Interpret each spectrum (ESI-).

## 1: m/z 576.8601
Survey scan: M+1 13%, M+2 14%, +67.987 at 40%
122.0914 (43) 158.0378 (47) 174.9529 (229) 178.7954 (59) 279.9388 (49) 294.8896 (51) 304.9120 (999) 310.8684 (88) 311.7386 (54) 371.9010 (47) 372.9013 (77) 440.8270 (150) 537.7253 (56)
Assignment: Likely inorganic or metal-containing ion. Estimated probability 0.80. RT 260 s. Collision energy 25.

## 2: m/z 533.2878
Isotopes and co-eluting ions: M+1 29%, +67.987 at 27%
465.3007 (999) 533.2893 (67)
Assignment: Ion formula probably C28H46NaO6S-. This ion alone may not settle the call. Estimated probability 0.77. RT 254 s. Collision energy 25.
Fragment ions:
  533.2893 C28H46NaO6S- precursor
  465.3007 C27H45O4S- (CHNaO2 lost)

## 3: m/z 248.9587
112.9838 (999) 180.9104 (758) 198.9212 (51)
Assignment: Likely inorganic or metal-containing ion. A better scan would help confirm this. Estimated probability 0.78. The spectrum may be mixed. RT 259 s. Collision energy 25.

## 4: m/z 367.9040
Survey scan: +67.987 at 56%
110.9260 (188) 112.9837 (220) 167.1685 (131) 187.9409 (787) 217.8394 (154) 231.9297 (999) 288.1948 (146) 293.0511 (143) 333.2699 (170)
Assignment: Likely inorganic or metal-containing ion. Estimated probability 0.80. RT 253 s. Collision energy 25.

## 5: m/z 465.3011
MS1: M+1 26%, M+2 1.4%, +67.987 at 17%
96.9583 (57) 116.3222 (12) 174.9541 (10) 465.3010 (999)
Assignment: Composition C27H45O4S-; not identified further. A better scan would help confirm this. RT 258 s. Collision energy 25.

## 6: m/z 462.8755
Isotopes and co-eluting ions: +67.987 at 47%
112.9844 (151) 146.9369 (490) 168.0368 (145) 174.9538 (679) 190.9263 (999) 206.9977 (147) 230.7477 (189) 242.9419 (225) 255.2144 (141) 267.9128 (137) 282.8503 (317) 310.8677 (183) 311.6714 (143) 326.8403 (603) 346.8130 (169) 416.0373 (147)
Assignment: Likely inorganic or metal-containing ion. Estimated probability 0.80. RT 255 s. Collision energy 25.

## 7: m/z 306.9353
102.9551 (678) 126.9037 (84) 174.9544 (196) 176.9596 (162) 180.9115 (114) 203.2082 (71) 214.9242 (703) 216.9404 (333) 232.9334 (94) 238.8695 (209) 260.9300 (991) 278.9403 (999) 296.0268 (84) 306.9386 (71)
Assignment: Likely inorganic or metal-containing ion. Estimated probability 0.80. The spectrum may be mixed. RT 258 s. Collision energy 25.

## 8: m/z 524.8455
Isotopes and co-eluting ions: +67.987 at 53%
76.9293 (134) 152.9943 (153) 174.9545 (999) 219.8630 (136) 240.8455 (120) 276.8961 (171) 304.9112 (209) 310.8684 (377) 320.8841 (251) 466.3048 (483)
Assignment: Likely inorganic or metal-containing ion. Estimated probability 0.80. RT 253 s. Collision energy 25.

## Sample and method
Source: Mus musculus
Acquired on: Thermo Q Exactive Plus Orbitrap
Material: liver
Genotype: wild type
Time: 16 weeks
Method: negative mode, reversed phase C18
Treatment: high-fat diet
Title: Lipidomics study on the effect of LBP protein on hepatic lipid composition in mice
